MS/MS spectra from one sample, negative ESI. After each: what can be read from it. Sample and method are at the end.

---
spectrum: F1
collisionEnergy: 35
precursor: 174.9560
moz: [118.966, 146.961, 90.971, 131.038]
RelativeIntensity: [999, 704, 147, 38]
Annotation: Probably not a sample metabolite as such: calcium adduct ion, CaC3H3O6-. (p = 0.89). Retention time: 317 s.

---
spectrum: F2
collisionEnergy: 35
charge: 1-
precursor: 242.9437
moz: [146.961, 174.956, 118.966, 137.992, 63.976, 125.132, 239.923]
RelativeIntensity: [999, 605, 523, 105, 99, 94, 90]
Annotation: Likely inorganic or metal-containing ion. (p = 0.80). Retention time: 316 s.

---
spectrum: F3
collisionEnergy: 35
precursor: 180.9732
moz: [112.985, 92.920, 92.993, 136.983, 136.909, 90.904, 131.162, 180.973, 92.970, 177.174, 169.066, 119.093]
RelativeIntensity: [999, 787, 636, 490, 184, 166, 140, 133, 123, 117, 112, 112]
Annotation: Likely inorganic or metal-containing ion. (p = 0.80). Retention time: 317 s.

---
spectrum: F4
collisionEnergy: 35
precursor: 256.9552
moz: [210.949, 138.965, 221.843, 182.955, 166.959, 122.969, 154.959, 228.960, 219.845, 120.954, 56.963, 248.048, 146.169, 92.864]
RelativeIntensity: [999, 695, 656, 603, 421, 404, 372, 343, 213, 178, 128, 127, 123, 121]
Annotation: Likely inorganic or metal-containing ion. (p = 0.80). Retention time: 319 s.

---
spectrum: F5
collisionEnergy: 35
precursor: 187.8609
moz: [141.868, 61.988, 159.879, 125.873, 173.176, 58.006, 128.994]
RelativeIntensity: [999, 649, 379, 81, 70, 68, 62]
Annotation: Likely inorganic or metal-containing ion. This scan alone may not settle the call. (p = 0.78). Retention time: 319 s.

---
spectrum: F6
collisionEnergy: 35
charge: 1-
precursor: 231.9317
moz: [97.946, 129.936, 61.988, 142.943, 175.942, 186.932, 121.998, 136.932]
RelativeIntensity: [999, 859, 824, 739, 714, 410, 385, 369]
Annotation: Likely inorganic or metal-containing ion. (p = 0.80). Retention time: 316 s.

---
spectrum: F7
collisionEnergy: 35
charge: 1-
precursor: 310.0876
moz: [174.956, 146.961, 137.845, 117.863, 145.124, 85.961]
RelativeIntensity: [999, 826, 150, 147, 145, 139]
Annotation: Composition C12H13N4O6-; not identified further. What was isolated is the M+1 isotope of that ion. Retention time: 318 s.

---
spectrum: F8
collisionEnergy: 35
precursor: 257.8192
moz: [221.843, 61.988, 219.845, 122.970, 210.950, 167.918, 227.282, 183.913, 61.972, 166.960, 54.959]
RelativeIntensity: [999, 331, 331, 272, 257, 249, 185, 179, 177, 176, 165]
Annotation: Likely inorganic or metal-containing ion. (p = 0.65). Retention time: 320 s.

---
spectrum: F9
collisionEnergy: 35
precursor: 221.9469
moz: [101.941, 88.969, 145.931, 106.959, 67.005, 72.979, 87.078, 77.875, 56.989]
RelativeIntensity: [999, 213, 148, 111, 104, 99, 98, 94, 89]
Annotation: Probably not a sample metabolite as such: iron adduct ion, FeC4H6O7-. (p = 0.75). Retention time: 319 s.

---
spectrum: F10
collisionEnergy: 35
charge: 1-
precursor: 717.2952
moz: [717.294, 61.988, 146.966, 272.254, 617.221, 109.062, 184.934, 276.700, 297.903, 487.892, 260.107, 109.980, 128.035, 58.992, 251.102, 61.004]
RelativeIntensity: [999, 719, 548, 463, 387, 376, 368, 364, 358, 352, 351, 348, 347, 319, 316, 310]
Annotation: Composition C29H45N6O15-; not identified further. This scan alone may not settle the call. Retention time: 317 s.

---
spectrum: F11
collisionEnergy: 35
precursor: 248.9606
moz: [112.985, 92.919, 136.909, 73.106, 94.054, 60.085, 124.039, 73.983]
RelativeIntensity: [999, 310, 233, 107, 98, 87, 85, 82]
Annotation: Likely inorganic or metal-containing ion. This scan alone may not settle the call. (p = 0.78). Retention time: 316 s.

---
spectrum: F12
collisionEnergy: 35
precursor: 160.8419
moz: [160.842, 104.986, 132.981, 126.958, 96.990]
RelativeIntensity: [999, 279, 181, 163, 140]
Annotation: Likely inorganic or metal-containing ion. This scan alone may not settle the call. (p = 0.78). Retention time: 319 s.

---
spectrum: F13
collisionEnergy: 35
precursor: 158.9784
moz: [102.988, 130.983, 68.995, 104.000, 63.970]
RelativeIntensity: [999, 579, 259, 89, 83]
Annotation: Probably not a sample metabolite as such: magnesium adduct ion, MgC3H3O6-. This scan alone may not settle the call. (p = 0.84). Retention time: 317 s.

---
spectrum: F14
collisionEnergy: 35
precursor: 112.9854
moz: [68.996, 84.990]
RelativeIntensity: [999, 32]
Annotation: Likely Trifluoroacetic acid, O=C(O)C(F)(F)F (C2HF3O2, [M-H]-). This scan alone may not settle the call. (p = 0.76). Retention time: 320 s.
Candidates for C2HF3O2 [M-H]-, with the chance of each: Trifluoroacetic acid, O=C(O)C(F)(F)F, p=0.76 | not listed, p=0.24
Fragment ions: 68.996 CF3- (loss of CO2)

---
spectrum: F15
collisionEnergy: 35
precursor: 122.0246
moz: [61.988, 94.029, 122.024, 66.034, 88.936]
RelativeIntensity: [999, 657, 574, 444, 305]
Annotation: Ion formula probably C6H4NO2-. This scan alone may not settle the call. Retention time: 316 s.

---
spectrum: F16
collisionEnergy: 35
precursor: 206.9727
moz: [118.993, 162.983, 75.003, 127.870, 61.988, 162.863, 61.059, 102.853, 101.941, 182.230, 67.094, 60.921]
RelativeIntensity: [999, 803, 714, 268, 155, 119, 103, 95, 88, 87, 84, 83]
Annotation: Likely inorganic or metal-containing ion. This scan alone may not settle the call. (p = 0.78). Retention time: 317 s.

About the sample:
Organism or sample type: Vibrio cholerae
Acquired on: Thermo Fusion Orbitrap
Material: bacterial cells
Genotype: wild type
Method: rp neg
Strain: N16961 background
Sample: sample source: Bacterial origin
Study: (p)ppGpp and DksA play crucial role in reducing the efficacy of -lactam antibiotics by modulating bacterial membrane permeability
